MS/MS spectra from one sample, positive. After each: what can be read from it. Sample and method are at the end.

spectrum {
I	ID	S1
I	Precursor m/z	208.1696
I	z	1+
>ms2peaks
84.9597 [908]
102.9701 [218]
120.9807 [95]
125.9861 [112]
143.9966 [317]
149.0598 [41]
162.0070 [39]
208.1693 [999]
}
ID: Tentative composition C13H22NO+. This scan alone may not settle the call. Much of the strong signal is not assigned to this ion. Retention time: 249 s.

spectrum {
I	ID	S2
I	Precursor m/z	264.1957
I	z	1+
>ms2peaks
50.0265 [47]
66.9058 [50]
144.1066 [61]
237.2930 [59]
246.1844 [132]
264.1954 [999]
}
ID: C16H26NO2+; most likely C16H25NO2 as [M+H]+. No structure assigned. Retention time: 252 s.

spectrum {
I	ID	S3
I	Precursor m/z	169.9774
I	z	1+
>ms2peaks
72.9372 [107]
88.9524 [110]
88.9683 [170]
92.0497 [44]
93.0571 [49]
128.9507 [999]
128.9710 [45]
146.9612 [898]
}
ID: Reads as inorganic or metal-containing ion. Estimated probability 0.80. Retention time: 266 s.

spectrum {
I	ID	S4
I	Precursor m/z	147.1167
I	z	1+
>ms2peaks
64.9552 [64]
67.0545 [58] = C5H7+ (C6H8 lost)
91.0543 [359] = C7H7+ (C4H8 lost)
102.9894 [72]
104.9076 [71]
105.0698 [757] = C8H9+ (C3H6 lost)
111.9948 [51]
115.0472 [42]
119.0854 [645] = C9H11+ (C2H4 lost)
120.9260 [45]
123.9641 [319]
124.0147 [403]
129.0697 [110]
130.0288 [78]
136.8323 [47]
142.0252 [89]
145.1001 [57]
147.1167 [999] = C11H15+ (precursor)
}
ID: Tentative composition C11H15+. This scan alone may not settle the call. Estimated probability 0.87. Retention time: 254 s.

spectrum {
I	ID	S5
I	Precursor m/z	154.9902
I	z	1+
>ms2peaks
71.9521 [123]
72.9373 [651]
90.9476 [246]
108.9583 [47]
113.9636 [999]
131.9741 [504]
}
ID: Reads as inorganic or metal-containing ion. Estimated probability 0.80. Retention time: 264 s.

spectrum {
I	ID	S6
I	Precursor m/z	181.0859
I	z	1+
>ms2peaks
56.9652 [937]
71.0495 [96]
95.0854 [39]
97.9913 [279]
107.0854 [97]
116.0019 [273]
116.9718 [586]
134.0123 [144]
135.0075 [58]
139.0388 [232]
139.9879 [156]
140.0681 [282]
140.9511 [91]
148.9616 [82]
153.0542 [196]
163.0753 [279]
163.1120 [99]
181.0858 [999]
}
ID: C10H13O3+; most likely C10H12O3 as [M+H]+. No structure assigned. Much of the strong signal is not assigned to this ion. Retention time: 265 s.

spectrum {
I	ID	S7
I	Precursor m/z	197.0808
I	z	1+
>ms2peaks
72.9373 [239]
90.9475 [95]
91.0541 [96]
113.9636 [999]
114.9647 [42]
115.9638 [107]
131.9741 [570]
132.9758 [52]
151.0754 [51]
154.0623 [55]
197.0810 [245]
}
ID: C10H13O4+; most likely C10H12O4 as [M+H]+. No structure assigned. Much of the strong signal is not assigned to this ion. Retention time: 243 s.

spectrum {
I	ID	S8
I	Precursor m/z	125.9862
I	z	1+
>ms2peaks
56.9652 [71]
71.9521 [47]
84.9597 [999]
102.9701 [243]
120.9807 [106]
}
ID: Reads as calcium adduct ion (CaC3H4NO2+). Estimated probability 0.65. Retention time: 248 s.

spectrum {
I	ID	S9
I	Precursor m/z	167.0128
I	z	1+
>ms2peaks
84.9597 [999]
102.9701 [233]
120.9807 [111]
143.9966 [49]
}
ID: Reads as inorganic or metal-containing ion. Estimated probability 0.80. Retention time: 239 s.

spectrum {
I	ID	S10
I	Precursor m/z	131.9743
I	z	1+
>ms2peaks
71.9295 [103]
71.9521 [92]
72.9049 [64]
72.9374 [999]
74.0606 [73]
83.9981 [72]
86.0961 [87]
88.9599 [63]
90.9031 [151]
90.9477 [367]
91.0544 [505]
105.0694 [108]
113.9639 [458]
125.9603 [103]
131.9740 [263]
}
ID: Reads as inorganic or metal-containing ion. Estimated probability 0.80. Retention time: 247 s.

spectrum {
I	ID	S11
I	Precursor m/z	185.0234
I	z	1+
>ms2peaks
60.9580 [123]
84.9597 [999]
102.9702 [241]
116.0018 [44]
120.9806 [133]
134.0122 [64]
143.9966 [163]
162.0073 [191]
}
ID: Reads as calcium adduct ion (CaC5H9N2O3+). Estimated probability 0.93. Retention time: 248 s.

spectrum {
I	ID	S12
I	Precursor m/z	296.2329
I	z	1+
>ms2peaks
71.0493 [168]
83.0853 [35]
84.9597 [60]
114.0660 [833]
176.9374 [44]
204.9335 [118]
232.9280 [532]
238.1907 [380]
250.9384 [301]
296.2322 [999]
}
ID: By mass alone: 114.0660 C4H8N3O+, 71.0493 C4H7O+. No confident formula. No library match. Retention time: 267 s.

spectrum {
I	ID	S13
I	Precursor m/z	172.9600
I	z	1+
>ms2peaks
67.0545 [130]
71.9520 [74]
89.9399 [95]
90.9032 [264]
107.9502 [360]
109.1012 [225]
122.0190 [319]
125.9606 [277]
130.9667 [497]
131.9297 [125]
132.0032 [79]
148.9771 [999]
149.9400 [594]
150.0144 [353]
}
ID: Reads as inorganic or metal-containing ion. Estimated probability 0.80. Retention time: 265 s.

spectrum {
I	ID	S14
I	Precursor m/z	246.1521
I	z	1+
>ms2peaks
55.0183 [64] = C3H3O+
55.0547 [143] = C4H7+
57.0703 [82] = C4H9+ from *CCCC
58.9954 [247] = C2H3S+
67.0545 [426] = C5H7+
69.0701 [392] = C5H9+
76.0216 [261] = C2H6NS+
81.0700 [614] = C6H9+
83.0855 [242] = C6H11+
86.9898 [233] = C3H3OS+
87.0262 [516] = C4H7S+
101.0418 [215] = C5H9S+
105.0005 [141] = C3H5O2S+
116.0526 [165] = C5H10NS+
123.1171 [81] = C9H15+
124.0869 [296]
142.1590 [999] = C9H20N+
157.1041 [77] = C9H17S+ (C3H7NO2 lost)
183.1203 [61] = C11H19S+ (CH5NO2 lost)
200.1467 [555] = C11H22NS+ (CH2O2 lost)
229.1256 [977] = C12H21O2S+ (NH3 lost)
246.1519 [970] = C12H24NO2S+ (precursor)
}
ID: [M+H]+ of C12H23NO2S, probably 2-octyl-1,3-thiazolidine-4-carboxylic acid, CCCCCCCCC1NC(C(=O)O)CS1. Estimated probability 0.70. Retention time: 260 s.
Candidates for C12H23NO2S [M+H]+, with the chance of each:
- 2-octyl-1,3-thiazolidine-4-carboxylic acid, CCCCCCCCC1NC(C(=O)O)CS1: 0.70
- other: 0.30

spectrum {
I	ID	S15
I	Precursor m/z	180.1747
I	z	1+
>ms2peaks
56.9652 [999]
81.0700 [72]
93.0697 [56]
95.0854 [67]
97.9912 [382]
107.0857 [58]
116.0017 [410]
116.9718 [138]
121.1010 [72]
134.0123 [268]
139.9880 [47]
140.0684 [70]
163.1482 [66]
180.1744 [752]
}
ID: Composition C12H22N+; not identified further. Possibly formed in the source. Much of the strong signal is not assigned to this ion. Retention time: 258 s.

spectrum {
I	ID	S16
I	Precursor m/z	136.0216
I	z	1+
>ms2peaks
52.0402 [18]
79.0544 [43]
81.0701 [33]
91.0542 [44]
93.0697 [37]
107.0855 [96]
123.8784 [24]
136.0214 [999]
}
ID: No confident formula. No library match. Retention time: 244 s.

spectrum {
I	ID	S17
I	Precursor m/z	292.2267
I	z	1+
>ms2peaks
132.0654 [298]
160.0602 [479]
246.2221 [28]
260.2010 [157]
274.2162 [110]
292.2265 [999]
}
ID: Composition C18H30NO2+; not identified further. This scan alone may not settle the call. Retention time: 269 s.

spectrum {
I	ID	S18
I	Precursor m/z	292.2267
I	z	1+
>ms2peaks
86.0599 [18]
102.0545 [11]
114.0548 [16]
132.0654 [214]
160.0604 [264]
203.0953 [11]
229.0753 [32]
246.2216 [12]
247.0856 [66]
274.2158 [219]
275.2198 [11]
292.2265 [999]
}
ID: Tentative composition C18H30NO2+. Retention time: 237 s.

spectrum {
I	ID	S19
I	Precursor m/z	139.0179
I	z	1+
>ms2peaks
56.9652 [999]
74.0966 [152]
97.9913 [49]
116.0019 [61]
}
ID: Reads as inorganic or metal-containing ion. Estimated probability 0.80. Retention time: 246 s.

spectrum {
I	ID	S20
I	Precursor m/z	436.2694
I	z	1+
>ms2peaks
272.2011 [25] = C18H26NO+
290.2107 [542] = C18H28NO2+
291.2120 [47]
418.2591 [55] = C24H36NO5+ (H2O lost)
436.2691 [999] = C24H38NO6+ (precursor)
}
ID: Composition C24H38NO6+; not identified further. This scan alone may not settle the call. Estimated probability 0.96. Retention time: 242 s.

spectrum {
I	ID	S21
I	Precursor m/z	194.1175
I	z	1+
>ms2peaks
58.0655 [192] = C3H8N+
71.9521 [277]
107.0488 [32] = C7H7O+ (C4H9NO lost)
111.9680 [55]
112.9782 [84]
130.9889 [141]
135.0439 [677] = C8H7O2+ (C3H9N lost)
194.1173 [999] = C11H16NO2+ (precursor)
}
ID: C11H16NO2+; most likely C11H16NO2 as [M]+. No structure assigned. Estimated probability 0.81. Retention time: 250 s.
Candidates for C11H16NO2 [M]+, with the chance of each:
- (4-carboxyphenyl)methyl-trimethylazanium, C[N+](C)(C)Cc1ccc(C(=O)O)cc1: 0.48
- (3-carboxyphenyl)methyl-trimethylazanium, C[N+](C)(C)Cc1cccc(C(=O)O)c1: 0.03
- other: 0.49

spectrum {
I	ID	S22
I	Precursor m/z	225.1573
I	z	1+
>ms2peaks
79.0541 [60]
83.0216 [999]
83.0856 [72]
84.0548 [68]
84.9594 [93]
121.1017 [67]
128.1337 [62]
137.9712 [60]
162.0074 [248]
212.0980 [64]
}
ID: By mass alone: 83.0856 C6H11+. No confident formula. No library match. Retention time: 262 s.

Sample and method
Sample origin: Homo sapiens
Instrument: Q Exactive
Study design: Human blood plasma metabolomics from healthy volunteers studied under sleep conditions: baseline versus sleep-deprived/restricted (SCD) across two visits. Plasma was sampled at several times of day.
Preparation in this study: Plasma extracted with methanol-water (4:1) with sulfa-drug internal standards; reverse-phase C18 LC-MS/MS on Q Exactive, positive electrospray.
Material: blood plasma
Time: Visit2
Extract: methanol-water (4:1)
Clinical group: sleep deprivation
Method: C18 positive mode Q Exactive
Sampling clock time: 17:20
Data set: ONR Primary - Human-Plasma
Tags: GNPS, metabolomics, sleep, humans
